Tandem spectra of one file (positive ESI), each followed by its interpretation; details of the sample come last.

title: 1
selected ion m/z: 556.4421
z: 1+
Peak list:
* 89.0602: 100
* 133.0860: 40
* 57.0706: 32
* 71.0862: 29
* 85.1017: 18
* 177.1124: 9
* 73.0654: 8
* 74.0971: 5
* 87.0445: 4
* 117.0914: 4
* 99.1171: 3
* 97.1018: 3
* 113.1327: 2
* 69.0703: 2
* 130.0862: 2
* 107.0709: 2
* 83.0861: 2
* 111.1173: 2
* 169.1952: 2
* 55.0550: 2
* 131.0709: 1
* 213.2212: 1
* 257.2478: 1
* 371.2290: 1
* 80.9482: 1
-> Fragments: 133.0860 C6H13O3+, 89.0602 C4H9O2+, 57.0706 C4H9+. Likely Octaethylene glycol monododecyl ether, CCCCCCCCCCCCOCCOCCOCCOCCOCCOCCOCCOCCO or a close isomer (C28H58O9, [M+NH4]+). Estimated probability 0.74. Observed at 627 s.
Structure candidates for C28H58O9 [M+NH4]+, most likely first: Octaethylene glycol monododecyl ether, CCCCCCCCCCCCOCCOCCOCCOCCOCCOCCOCCOCCO, p=0.74 | other, p=0.26

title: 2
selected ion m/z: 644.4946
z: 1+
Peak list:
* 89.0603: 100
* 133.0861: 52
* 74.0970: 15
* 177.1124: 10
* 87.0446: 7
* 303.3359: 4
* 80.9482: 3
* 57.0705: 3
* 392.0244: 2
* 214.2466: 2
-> Tentatively CCCCCCCCCCCCOCCOCCOCCOCCOCCOCCOCCOCCOCCOCCO or a related isomer (C32H66O11, [M+NH4]+). Estimated probability 0.65. Observed at 620 s.
Structure candidates for C32H66O11 [M+NH4]+, most likely first: CCCCCCCCCCCCOCCOCCOCCOCCOCCOCCOCCOCCOCCOCCO, p=0.65 | other, p=0.35

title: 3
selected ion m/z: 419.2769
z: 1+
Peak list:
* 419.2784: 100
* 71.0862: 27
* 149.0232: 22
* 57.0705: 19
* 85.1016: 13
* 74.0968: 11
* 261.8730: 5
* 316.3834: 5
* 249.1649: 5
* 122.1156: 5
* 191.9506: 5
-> Low-mass fragments fit 149.0232 C8H5O3+, 85.1016 C6H13+, 74.0968 C4H12N+. Commonly read as 149.0232 (phthalate), though other structures fit. No confident formula. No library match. Observed at 622 s.

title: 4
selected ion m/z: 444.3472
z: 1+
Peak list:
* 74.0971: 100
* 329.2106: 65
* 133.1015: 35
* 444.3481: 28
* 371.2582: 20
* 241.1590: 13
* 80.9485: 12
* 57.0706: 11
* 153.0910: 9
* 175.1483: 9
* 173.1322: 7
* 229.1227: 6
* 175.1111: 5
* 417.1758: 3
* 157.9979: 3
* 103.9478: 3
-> C28H46NO3+; most likely C28H45NO3 as [M+H]+. No structure assigned. Estimated probability 0.81. Observed at 629 s.
Structure candidates for C28H45NO3 [M+H]+, most likely first: CC(C)CNC(=O)CCC(C)C1CCC2C3C(=O)CC4CC(=O)CCC4(C)C3CCC12C (in silico), p=0.15 | CC1CC2NC(=O)C=CC2(C)C2CCC3(C)C(C(C)CCC(=O)OC(C)(C)C)CCC3C12, p=0.03 | other, p=0.82

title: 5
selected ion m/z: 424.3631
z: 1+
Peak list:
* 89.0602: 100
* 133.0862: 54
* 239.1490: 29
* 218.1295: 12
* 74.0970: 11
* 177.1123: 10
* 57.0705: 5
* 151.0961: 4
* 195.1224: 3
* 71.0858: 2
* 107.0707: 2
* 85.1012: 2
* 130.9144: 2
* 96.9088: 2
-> Fragments: 239.1490 C10H23O6+, 151.0961 C6H15O4+, 57.0705 C4H9+. Likely Laureth-5, CCCCCCCCCCCCOCCOCCOCCOCCOCCO or a close isomer (C22H46O6, [M+NH4]+). Class: Organooxygen compounds. Estimated probability 0.76. Observed at 625 s.
Structure candidates for C22H46O6 [M+NH4]+, most likely first: Laureth-5, CCCCCCCCCCCCOCCOCCOCCOCCOCCO, p=0.48 | CCCCCCCCCCC(C)OCCOCCOCCOCCOCCO, p=0.17 | CCCCCCCCCC(CC)OCCOCCOCCOCCOCCO, p=0.09 | CCCCCCCC(CCCC)OCCOCCOCCOCCOCCO, p=0.04 | other, p=0.22

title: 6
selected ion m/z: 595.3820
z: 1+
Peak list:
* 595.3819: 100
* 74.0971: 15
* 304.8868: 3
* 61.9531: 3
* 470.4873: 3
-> Ion formula C31H56NaO9+; adduct and structure open. This ion alone may not settle the call. Observed at 618 s.

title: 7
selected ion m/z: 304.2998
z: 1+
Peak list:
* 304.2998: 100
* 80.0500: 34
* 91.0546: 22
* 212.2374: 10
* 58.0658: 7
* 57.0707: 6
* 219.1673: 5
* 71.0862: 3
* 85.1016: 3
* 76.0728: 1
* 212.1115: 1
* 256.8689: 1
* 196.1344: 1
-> Peaks explained: 212.2374 C14H30N+, 91.0546 C7H7+, 80.0500 C5H6N+, 58.0658 C3H8N+. Tentatively Benzododecinium, CCCCCCCCCCCC[N+](C)(C)Cc1ccccc1 or a related isomer (C21H38N, [M]+). Estimated probability 0.70. Observed at 624 s.
Structure candidates for C21H38N [M]+, most likely first: Benzododecinium, CCCCCCCCCCCC[N+](C)(C)Cc1ccccc1, p=0.70 | Cetylpyridinium, CCCCCCCCCCCCCCCC[n+]1ccccc1, p=0.06 | other, p=0.24

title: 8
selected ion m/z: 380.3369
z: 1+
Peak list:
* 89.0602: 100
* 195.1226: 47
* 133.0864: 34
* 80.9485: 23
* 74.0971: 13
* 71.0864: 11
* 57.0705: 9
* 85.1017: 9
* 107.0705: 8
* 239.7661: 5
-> Likely 3,6,9,12-Tetraoxatetracosan-1-ol, CCCCCCCCCCCCOCCOCCOCCOCCO or a close isomer (C20H42O5, [M+NH4]+). Class: Organooxygen compounds. Estimated probability 0.79. Observed at 627 s.
Structure candidates for C20H42O5 [M+NH4]+, most likely first: 3,6,9,12-Tetraoxatetracosan-1-ol, CCCCCCCCCCCCOCCOCCOCCOCCO, p=0.79 | 2-[2-[2-[2-(5-methylundecoxy)ethoxy]ethoxy]ethoxy]ethanol, CCCCCCC(C)CCCCOCCOCCOCCOCCO, p=0.05 | other, p=0.16

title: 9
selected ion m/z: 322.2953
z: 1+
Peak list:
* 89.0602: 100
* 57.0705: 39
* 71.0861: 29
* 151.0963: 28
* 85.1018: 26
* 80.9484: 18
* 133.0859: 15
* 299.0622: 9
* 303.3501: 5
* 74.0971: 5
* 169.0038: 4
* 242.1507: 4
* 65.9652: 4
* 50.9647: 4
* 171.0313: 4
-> Likely 2-[2-(2-undecoxyethoxy)ethoxy]ethanol, CCCCCCCCCCCOCCOCCOCCO or a close isomer (C17H36O4, [M+NH4]+). Estimated probability 0.70. Observed at 615 s.
Structure candidates for C17H36O4 [M+NH4]+, most likely first: 2-[2-(2-undecoxyethoxy)ethoxy]ethanol, CCCCCCCCCCCOCCOCCOCCO, p=0.70 | other, p=0.30

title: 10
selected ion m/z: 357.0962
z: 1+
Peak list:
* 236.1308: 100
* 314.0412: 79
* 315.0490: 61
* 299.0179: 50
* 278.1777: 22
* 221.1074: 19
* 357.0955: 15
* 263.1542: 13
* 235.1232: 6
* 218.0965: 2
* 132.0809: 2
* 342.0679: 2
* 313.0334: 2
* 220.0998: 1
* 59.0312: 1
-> Neutral losses: C3H6 to 315.0490. Fragments: 315.0490 C16H16BrN2+, 299.0179 C15H12BrN2+, 221.1074 C15H13N2+. Tentative composition C19H22BrN2+. Estimated probability 0.61. Observed at 621 s.

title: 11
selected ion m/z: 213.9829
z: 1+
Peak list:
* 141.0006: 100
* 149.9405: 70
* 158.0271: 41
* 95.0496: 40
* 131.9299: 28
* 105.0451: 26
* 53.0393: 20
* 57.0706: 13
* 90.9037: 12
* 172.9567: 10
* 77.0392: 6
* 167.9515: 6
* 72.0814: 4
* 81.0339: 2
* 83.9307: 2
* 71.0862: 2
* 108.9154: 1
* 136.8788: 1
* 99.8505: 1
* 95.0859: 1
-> Likely inorganic or metal-containing ion. A better scan would help confirm this. Estimated probability 0.78. Observed at 616 s.

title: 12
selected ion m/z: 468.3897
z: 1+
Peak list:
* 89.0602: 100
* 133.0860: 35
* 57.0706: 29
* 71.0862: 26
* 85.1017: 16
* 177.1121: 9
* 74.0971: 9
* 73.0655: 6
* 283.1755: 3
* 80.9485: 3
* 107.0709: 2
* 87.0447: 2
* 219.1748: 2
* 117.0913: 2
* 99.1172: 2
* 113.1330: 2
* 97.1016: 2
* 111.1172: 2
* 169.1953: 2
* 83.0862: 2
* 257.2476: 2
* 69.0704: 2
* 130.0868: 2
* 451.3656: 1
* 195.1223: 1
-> Tentatively Hexaethylene glycol monododecyl ether, CCCCCCCCCCCCOCCOCCOCCOCCOCCOCCO or a related isomer (C24H50O7, [M+NH4]+). Class: Organooxygen compounds. Estimated probability 0.57. Observed at 630 s.
Structure candidates for C24H50O7 [M+NH4]+, most likely first: Hexaethylene glycol monododecyl ether, CCCCCCCCCCCCOCCOCCOCCOCCOCCOCCO, p=0.57 | other, p=0.43

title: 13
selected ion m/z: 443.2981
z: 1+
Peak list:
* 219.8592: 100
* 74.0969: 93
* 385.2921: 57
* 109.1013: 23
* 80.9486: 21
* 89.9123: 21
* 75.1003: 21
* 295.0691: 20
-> Low-mass fragments fit 109.1013 C8H13+, 74.0969 C4H12N+. No confident formula. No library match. Observed at 629 s.

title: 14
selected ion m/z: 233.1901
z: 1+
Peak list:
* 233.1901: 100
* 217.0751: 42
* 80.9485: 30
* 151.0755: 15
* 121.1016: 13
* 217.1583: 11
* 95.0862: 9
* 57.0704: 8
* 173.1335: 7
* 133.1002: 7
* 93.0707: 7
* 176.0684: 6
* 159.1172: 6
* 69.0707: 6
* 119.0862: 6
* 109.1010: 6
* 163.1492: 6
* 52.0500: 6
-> Ion formula C16H25O+; adduct and structure open. A better scan would help confirm this. Observed at 621 s.

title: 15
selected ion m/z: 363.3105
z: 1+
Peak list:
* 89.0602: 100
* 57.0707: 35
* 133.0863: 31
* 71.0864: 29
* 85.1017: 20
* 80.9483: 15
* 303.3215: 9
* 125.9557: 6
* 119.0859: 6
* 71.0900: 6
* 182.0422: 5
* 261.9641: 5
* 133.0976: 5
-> Likely 3,6,9,12-Tetraoxatetracosan-1-ol, CCCCCCCCCCCCOCCOCCOCCOCCO or a close isomer (C20H42O5, [M+H]+). Class: Organooxygen compounds. Estimated probability 0.88. Observed at 633 s.
Structure candidates for C20H42O5 [M+H]+, most likely first: 3,6,9,12-Tetraoxatetracosan-1-ol, CCCCCCCCCCCCOCCOCCOCCOCCO, p=0.88 | other, p=0.12

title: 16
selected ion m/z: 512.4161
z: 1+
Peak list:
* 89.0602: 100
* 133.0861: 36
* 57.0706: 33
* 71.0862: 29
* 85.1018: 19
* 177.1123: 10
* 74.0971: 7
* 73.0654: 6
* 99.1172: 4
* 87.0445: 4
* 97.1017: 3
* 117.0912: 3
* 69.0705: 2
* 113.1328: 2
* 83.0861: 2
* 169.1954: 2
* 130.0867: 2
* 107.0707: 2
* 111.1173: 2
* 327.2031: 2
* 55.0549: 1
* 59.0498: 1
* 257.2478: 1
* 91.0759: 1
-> Tentatively Dodecylheptaglycol, CCCCCCCCCCCCOCCOCCOCCOCCOCCOCCOCCO or a related isomer (C26H54O8, [M+NH4]+). Class: Organooxygen compounds. Estimated probability 0.53. Observed at 628 s.
Structure candidates for C26H54O8 [M+NH4]+, most likely first: Dodecylheptaglycol, CCCCCCCCCCCCOCCOCCOCCOCCOCCOCCOCCO, p=0.53 | other, p=0.47

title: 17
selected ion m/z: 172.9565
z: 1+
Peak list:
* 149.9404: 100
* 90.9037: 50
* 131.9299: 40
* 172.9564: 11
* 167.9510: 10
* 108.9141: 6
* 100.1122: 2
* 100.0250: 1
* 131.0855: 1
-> Likely inorganic or metal-containing ion. Estimated probability 0.80. Observed at 623 s.

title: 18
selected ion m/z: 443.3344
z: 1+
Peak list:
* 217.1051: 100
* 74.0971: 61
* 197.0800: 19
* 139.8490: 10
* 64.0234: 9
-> Low-mass fragments fit 74.0971 C4H12N+. No confident formula. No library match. Observed at 616 s.

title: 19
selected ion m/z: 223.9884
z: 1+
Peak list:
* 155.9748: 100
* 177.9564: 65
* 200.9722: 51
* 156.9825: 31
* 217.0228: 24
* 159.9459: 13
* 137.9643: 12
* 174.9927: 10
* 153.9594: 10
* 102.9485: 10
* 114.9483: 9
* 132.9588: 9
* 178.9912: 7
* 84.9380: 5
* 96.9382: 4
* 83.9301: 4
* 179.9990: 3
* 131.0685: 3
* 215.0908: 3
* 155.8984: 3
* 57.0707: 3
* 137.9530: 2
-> Likely inorganic or metal-containing ion. Estimated probability 0.80. Observed at 618 s.

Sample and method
Source given for the study: environmental samples
Instrument: Q Exactive
Study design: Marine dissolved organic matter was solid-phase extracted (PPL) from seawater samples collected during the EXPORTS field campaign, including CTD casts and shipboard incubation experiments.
Method: LC-MS/MS positive mode, Q Exactive
Material: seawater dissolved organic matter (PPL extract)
Setting: shipboard incubation experiment
Title: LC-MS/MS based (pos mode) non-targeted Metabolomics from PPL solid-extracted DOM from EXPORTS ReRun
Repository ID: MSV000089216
